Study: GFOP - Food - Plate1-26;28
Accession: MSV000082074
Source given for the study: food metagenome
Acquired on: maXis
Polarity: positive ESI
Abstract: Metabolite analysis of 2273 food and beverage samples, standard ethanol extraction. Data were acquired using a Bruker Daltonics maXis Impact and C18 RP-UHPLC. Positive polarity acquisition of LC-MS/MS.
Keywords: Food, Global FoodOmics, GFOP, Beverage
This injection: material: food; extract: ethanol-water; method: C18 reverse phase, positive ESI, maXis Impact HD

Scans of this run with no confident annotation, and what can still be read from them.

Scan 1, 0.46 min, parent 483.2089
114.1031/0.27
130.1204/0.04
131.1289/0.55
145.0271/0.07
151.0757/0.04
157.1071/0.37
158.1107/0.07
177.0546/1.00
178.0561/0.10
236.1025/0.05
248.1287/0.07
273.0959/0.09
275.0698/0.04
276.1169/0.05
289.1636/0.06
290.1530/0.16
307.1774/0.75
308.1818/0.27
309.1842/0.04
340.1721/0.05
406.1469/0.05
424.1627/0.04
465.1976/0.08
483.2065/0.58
Candidate ion formulas, none certain: C21H31N4O9+, score 0.14. Precursor loses C6H8O6 to 307.1774. By mass alone: 157.1071 C6H13N4O+, 131.1289 C5H15N4+.

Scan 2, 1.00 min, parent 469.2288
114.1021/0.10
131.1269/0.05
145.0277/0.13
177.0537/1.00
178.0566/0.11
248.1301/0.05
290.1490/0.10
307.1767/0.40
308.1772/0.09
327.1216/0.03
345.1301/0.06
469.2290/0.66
Likely formula C21H32N4O8 ([M+H]+, ion C21H33N4O8+).
Peaks: 114.1021 = C5H12N3+; 145.0277 = C9H5O2+; 177.0537 = C10H9O3+; 290.1490 = C15H20N3O3+; 469.2290 = C21H33N4O8+ (precursor)

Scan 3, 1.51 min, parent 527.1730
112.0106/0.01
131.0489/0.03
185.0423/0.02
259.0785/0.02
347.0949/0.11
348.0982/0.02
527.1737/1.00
Likely formula C22H32O13 ([M+Na]+, ion C22H32NaO13+).
Peaks: 131.0489 = C9H7O+; 185.0423 = C6H10NaO5+; 527.1737 = C22H32NaO13+ (precursor)
